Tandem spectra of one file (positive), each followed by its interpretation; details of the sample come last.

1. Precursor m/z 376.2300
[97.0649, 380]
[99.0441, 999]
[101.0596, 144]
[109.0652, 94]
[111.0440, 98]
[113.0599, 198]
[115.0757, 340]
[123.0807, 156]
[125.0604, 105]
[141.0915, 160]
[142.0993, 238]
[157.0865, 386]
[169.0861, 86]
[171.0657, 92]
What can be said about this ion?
Tentative formulas, best first: C16H35NNaO7+ 0.74. If right, neutral C16H35NO7, [M+Na]+. Assuming C16H35NNaO7+: peaks explained: 171.0657 C8H11O4+, 169.0861 C9H13O3+, 157.0865 C8H13O3+, 141.0915 C8H13O2+, 125.0604 C7H9O2+, 123.0807 C8H11O+, 115.0757 C6H11O2+, 113.0599 C6H9O2+, 111.0440 C6H7O2+, 109.0652 C7H9O+, 101.0596 C5H9O2+, 99.0441 C5H7O2+, 97.0649 C6H9O+. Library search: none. Eluted at 33 s.

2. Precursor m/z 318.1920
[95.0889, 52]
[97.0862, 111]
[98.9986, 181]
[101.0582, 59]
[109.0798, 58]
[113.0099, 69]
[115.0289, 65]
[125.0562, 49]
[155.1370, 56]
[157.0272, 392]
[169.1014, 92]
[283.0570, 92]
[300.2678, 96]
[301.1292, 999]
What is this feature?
Composition C15H28NO6+; not identified further. This scan alone may not settle the call. Some main peaks are unassigned, so the spectrum may be mixed. Eluted at 16 s.

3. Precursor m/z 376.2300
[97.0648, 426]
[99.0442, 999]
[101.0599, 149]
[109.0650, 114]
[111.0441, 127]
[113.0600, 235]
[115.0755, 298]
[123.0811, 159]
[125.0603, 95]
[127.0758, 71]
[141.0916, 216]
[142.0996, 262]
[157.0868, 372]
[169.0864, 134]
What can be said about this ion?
Tentative formulas, best first: C16H35NNaO7+ 0.76. If right, neutral C16H35NO7, [M+Na]+. Assuming C16H35NNaO7+: peaks explained: 169.0864 C9H13O3+, 157.0868 C8H13O3+, 141.0916 C8H13O2+, 127.0758 C7H11O2+, 125.0603 C7H9O2+, 123.0811 C8H11O+, 115.0755 C6H11O2+, 113.0600 C6H9O2+, 111.0441 C6H7O2+, 109.0650 C7H9O+, 101.0599 C5H9O2+, 99.0442 C5H7O2+, 97.0648 C6H9O+. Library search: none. Eluted at 48 s.

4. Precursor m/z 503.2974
[97.0647, 226] = C6H9O+
[109.0642, 193] = C7H9O+
[122.1056, 157]
[123.0421, 493] = C5H8NaO2+
[123.0814, 183] = C8H11O+
[133.0869, 269]
[135.1164, 177] = C10H15+
[164.9276, 194]
[195.0984, 188]
[197.0806, 179] = C10H13O4+
[255.1222, 241]
[264.2700, 999]
[280.2637, 374]
[371.2085, 195] = C19H31O7+ loss of C8H13Na
Best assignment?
Tentative composition C27H44NaO7+. This scan alone may not settle the call. Eluted at 11 s.

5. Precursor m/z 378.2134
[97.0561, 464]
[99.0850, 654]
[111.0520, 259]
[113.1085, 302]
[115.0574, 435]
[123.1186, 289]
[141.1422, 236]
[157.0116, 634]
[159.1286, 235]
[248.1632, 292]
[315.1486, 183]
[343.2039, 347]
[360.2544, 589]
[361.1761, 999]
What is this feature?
Tentative composition C17H32NO8+. This scan alone may not settle the call. Some main peaks are unassigned, so the spectrum may be mixed. Eluted at 44 s.

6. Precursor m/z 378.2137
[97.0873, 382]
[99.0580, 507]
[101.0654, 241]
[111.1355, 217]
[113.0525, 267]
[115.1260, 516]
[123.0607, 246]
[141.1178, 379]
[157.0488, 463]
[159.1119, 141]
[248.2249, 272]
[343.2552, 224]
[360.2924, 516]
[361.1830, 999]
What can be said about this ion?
Tentative composition C17H32NO8+. This scan alone may not settle the call. Some main peaks are unassigned, so the spectrum may be mixed. Eluted at 56 s.

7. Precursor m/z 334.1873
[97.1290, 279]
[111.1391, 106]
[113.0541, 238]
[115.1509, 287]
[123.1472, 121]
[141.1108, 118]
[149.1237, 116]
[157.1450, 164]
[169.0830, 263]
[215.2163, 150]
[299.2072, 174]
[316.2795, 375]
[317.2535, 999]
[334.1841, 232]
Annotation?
By mass alone: 157.1450 C7H17N4+. No confident formula. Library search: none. Eluted at 57 s.

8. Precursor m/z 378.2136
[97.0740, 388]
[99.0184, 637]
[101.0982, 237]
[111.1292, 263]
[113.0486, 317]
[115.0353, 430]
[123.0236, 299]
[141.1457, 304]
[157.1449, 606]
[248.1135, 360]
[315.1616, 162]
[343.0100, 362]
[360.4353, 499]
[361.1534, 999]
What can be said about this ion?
By mass alone: 157.1449 C7H17N4+, 99.0184 C3H3N2O2+. No confident formula. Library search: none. Eluted at 15 s.

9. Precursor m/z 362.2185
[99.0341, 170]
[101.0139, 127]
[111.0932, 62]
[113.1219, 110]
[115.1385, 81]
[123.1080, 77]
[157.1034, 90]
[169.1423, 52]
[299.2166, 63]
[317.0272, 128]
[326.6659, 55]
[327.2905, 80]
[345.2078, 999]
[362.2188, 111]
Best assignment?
Composition C17H32NO7+; not identified further. This scan alone may not settle the call. Some main peaks are unassigned, so the spectrum may be mixed. Eluted at 58 s.

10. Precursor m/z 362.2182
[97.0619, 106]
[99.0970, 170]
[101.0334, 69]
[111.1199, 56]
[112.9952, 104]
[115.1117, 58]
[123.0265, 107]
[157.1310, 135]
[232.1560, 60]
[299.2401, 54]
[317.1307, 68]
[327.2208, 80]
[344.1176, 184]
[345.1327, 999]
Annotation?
Composition C17H32NO7+; not identified further. This scan alone may not settle the call. Some main peaks are unassigned, so the spectrum may be mixed. Eluted at 25 s.

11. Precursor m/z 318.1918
[95.0857, 66] = C7H11+
[97.0649, 469] = C6H9O+
[99.0442, 999] = C5H7O2+
[101.0600, 167] = C5H9O2+
[113.0602, 103] = C6H9O2+
[115.0757, 324] = C6H11O2+
[123.0807, 92] = C8H11O+ loss of C7H17NO5
[125.0601, 51] = C7H9O2+ loss of C8H19NO4
[127.0758, 48] = C7H11O2+ loss of C8H17NO4
[141.0914, 82] = C8H13O2+ loss of C7H15NO4
[145.0502, 52] = C6H9O4+ loss of C9H19NO2
[157.0866, 396] = C8H13O3+ loss of C7H15NO3
[169.0865, 63] = C9H13O3+ loss of C6H15NO3
[318.1927, 123] = C15H28NO6+ precursor
Annotation?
Likely formula C15H24O6 ([M+NH4]+, ion C15H28NO6+). Eluted at 25 s.
Possible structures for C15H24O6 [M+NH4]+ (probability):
- CC=COC1C(C2COC(C)(C)O2)OC2OC(C)(C)OC21 0.11
- other 0.89

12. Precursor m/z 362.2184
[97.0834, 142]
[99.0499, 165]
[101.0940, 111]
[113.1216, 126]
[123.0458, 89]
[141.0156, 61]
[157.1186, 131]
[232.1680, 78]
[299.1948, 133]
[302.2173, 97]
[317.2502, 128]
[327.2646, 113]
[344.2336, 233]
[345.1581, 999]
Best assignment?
Composition C17H32NO7+; not identified further. This scan alone may not settle the call. Some main peaks are unassigned, so the spectrum may be mixed. Eluted at 17 s.

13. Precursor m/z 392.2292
[97.0649, 999] = C6H9O+
[99.0441, 904] = C5H7O2+
[101.0599, 518] = C5H9O2+
[109.0652, 184] = C7H9O+
[111.0811, 262] = C7H11O+
[113.0602, 758] = C6H9O2+
[115.0756, 528] = C6H11O2+
[121.1015, 172] = C9H13+
[123.0807, 241] = C8H11O+
[127.0757, 224] = C7H11O2+
[131.0709, 311] = C6H11O3+
[141.0914, 199] = C8H13O2+
[149.0242, 220] = C8H5O3+
[157.0857, 278] = C8H13O3+
Best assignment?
Tentative composition C18H34NO8+. Eluted at 39 s.

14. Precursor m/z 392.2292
[97.0650, 760] = C6H9O+
[99.0442, 999] = C5H7O2+
[101.0599, 464] = C5H9O2+
[109.0648, 176] = C7H9O+
[111.0441, 168] = C6H7O2+
[111.0807, 240] = C7H11O+
[113.0602, 528] = C6H9O2+
[115.0756, 495] = C6H11O2+
[123.0808, 221] = C8H11O+
[125.0597, 194] = C7H9O2+
[127.0755, 221] = C7H11O2+
[131.0703, 205] = C6H11O3+
[141.0912, 198] = C8H13O2+
[169.0862, 213] = C9H13O3+
What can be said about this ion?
Tentative composition C18H34NO8+. Eluted at 8 s.

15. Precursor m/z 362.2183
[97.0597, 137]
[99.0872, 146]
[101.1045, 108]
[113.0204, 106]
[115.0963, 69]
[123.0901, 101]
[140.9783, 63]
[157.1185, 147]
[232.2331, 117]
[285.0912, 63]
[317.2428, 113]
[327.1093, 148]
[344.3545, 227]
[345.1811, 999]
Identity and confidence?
Composition C17H32NO7+; not identified further. This scan alone may not settle the call. Eluted at 46 s.

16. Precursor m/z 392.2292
[95.0860, 217] = C7H11+
[97.0649, 752] = C6H9O+
[99.0442, 999] = C5H7O2+
[101.0600, 392] = C5H9O2+
[111.0805, 185] = C7H11O+
[113.0601, 737] = C6H9O2+
[115.0754, 472] = C6H11O2+
[123.0809, 409] = C8H11O+
[125.0600, 203] = C7H9O2+
[127.0761, 214] = C7H11O2+
[141.0910, 308] = C8H13O2+
[149.0234, 254] = C8H5O3+
[157.0865, 288] = C8H13O3+
[169.0867, 190] = C9H13O3+
Annotation?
Tentative composition C18H34NO8+. Eluted at 59 s.

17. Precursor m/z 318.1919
[95.0857, 70] = C7H11+
[97.0649, 475] = C6H9O+
[99.0441, 999] = C5H7O2+
[101.0598, 152] = C5H9O2+
[109.0651, 52] = C7H9O+
[111.0447, 53] = C6H7O2+
[113.0600, 107] = C6H9O2+
[115.0756, 362] = C6H11O2+
[123.0808, 75] = C8H11O+ loss of C7H17NO5
[141.0915, 77] = C8H13O2+ loss of C7H15NO4
[145.0498, 62] = C6H9O4+ loss of C9H19NO2
[157.0865, 409] = C8H13O3+ loss of C7H15NO3
[169.0863, 69] = C9H13O3+ loss of C6H15NO3
[318.1923, 100] = C15H28NO6+ precursor
What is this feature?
Likely formula C15H24O6 ([M+NH4]+, ion C15H28NO6+). Eluted at 46 s.
Possible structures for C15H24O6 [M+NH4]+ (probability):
- CC=COC1C(C2COC(C)(C)O2)OC2OC(C)(C)OC21 0.11
- other 0.89

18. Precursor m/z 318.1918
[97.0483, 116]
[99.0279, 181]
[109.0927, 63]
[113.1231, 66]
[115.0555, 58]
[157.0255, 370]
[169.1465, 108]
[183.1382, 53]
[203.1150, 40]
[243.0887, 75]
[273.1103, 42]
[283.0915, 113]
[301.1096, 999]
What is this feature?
Composition C15H28NO6+; not identified further. This scan alone may not settle the call. Some main peaks are unassigned, so the spectrum may be mixed. Eluted at 25 s.

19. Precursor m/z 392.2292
[97.0648, 726] = C6H9O+
[99.0442, 999] = C5H7O2+
[101.0599, 400] = C5H9O2+
[109.0650, 187] = C7H9O+
[111.0807, 264] = C7H11O+
[113.0600, 654] = C6H9O2+
[115.0758, 456] = C6H11O2+
[123.0809, 312] = C8H11O+
[127.0757, 263] = C7H11O2+
[131.0703, 259] = C6H11O3+
[141.0913, 200] = C8H13O2+
[149.0238, 208] = C8H5O3+
[157.0860, 265] = C8H13O3+
[169.0862, 230] = C9H13O3+
What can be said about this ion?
Tentative composition C18H34NO8+. Eluted at 26 s.

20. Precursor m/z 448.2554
[97.0648, 999] = C6H9O+
[99.0442, 782] = C5H7O2+
[101.0599, 256] = C5H9O2+
[109.0651, 427] = C7H9O+
[111.0441, 181] = C6H7O2+
[111.0806, 250] = C7H11O+
[113.0599, 396] = C6H9O2+
[115.0756, 786] = C6H11O2+
[123.0808, 296] = C8H11O+
[125.0602, 175] = C7H9O2+
[127.0754, 178] = C7H11O2+
[131.0706, 254] = C6H11O3+
[157.0864, 175] = C8H13O3+
[169.0867, 678] = C9H13O3+
Identity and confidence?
Tentative composition C21H38NO9+. Eluted at 6 s.

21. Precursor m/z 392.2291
[97.0649, 731] = C6H9O+
[99.0443, 999] = C5H7O2+
[99.0808, 148] = C6H11O+
[101.0598, 439] = C5H9O2+
[111.0810, 279] = C7H11O+
[113.0599, 569] = C6H9O2+
[115.0758, 420] = C6H11O2+
[123.0807, 257] = C8H11O+
[127.0760, 152] = C7H11O2+
[131.0710, 210] = C6H11O3+
[137.0976, 145]
[141.0554, 134] = C7H9O3+
[149.0241, 145] = C8H5O3+
[157.0869, 160] = C8H13O3+
Best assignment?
Tentative composition C18H34NO8+. Eluted at 18 s.

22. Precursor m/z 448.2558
[97.0649, 999] = C6H9O+
[99.0443, 788] = C5H7O2+
[101.0600, 310] = C5H9O2+
[109.0652, 377] = C7H9O+
[111.0445, 182] = C6H7O2+
[111.0805, 244] = C7H11O+
[113.0600, 530] = C6H9O2+
[115.0756, 877] = C6H11O2+
[123.0808, 381] = C8H11O+
[127.0760, 147] = C7H11O2+
[131.0709, 371] = C6H11O3+
[137.0970, 151] = C9H13O+
[157.0874, 187]
[169.0866, 720] = C9H13O3+
Annotation?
Tentative composition C21H38NO9+. Eluted at 20 s.

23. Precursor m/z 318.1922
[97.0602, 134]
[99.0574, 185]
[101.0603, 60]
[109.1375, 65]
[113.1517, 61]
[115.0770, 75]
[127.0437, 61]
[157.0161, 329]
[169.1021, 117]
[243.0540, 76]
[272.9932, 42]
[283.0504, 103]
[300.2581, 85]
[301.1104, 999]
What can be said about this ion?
Composition C15H28NO6+; not identified further. This scan alone may not settle the call. Some main peaks are unassigned, so the spectrum may be mixed. Eluted at 58 s.

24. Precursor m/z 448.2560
[97.0648, 999] = C6H9O+
[99.0442, 870] = C5H7O2+
[101.0599, 336] = C5H9O2+
[109.0649, 350] = C7H9O+
[111.0806, 254] = C7H11O+
[113.0602, 476] = C6H9O2+
[115.0756, 943] = C6H11O2+
[123.0810, 365] = C8H11O+
[125.0598, 213] = C7H9O2+
[127.0758, 244] = C7H11O2+
[131.0707, 379] = C6H11O3+
[141.0910, 198] = C8H13O2+
[157.0866, 229] = C8H13O3+
[169.0865, 861] = C9H13O3+
What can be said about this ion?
Tentative composition C21H38NO9+. Eluted at 49 s.

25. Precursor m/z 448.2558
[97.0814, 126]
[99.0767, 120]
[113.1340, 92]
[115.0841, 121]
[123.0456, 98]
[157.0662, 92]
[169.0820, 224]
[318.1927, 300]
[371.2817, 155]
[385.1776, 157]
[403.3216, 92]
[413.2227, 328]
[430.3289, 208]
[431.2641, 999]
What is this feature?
No confident formula. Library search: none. Eluted at 21 s.

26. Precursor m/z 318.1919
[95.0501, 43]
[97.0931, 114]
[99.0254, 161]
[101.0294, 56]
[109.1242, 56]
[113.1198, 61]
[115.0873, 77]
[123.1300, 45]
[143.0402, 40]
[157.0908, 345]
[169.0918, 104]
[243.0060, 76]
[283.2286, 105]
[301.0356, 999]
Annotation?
Composition C15H28NO6+; not identified further. This scan alone may not settle the call. Some main peaks are unassigned, so the spectrum may be mixed. Eluted at 46 s.

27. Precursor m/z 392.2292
[97.0648, 999] = C6H9O+
[99.0441, 890] = C5H7O2+
[101.0599, 384] = C5H9O2+
[109.0651, 197] = C7H9O+
[111.0808, 255] = C7H11O+
[113.0601, 822] = C6H9O2+
[115.0756, 439] = C6H11O2+
[123.0801, 263] = C8H11O+
[127.0753, 184] = C7H11O2+
[131.0706, 244] = C6H11O3+
[139.0763, 166] = C8H11O2+
[141.0909, 178] = C8H13O2+
[149.0235, 166] = C8H5O3+
[157.0861, 201] = C8H13O3+
What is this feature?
Tentative composition C18H34NO8+. Eluted at 47 s.

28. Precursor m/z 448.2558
[97.0648, 999] = C6H9O+
[99.0441, 862] = C5H7O2+
[101.0599, 357] = C5H9O2+
[109.0650, 341] = C7H9O+
[111.0442, 197] = C6H7O2+
[111.0809, 270] = C7H11O+
[113.0600, 517] = C6H9O2+
[115.0756, 824] = C6H11O2+
[123.0810, 351] = C8H11O+
[125.0602, 148] = C7H9O2+
[131.0708, 306] = C6H11O3+
[141.0917, 160] = C8H13O2+
[157.0864, 310] = C8H13O3+
[169.0866, 767] = C9H13O3+
What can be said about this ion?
Tentative composition C21H38NO9+. Eluted at 63 s.

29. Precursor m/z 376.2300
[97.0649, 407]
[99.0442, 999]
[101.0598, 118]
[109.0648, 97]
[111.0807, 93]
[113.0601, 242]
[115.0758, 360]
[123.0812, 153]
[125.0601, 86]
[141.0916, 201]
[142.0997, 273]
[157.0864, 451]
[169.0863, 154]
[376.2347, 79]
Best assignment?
Tentative formulas, best first: C16H35NNaO7+ 0.75. If right, neutral C16H35NO7, [M+Na]+. Assuming C16H35NNaO7+: peaks explained: 169.0863 C9H13O3+, 157.0864 C8H13O3+, 141.0916 C8H13O2+, 125.0601 C7H9O2+, 123.0812 C8H11O+, 115.0758 C6H11O2+, 113.0601 C6H9O2+, 111.0807 C7H11O+, 109.0648 C7H9O+, 101.0598 C5H9O2+, 99.0442 C5H7O2+, 97.0649 C6H9O+. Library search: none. Eluted at 7 s.

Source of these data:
MS platform: LTQ Velos ETD
Run type: blank
Method: LC-MS/MS lipidomics, positive mode
Study: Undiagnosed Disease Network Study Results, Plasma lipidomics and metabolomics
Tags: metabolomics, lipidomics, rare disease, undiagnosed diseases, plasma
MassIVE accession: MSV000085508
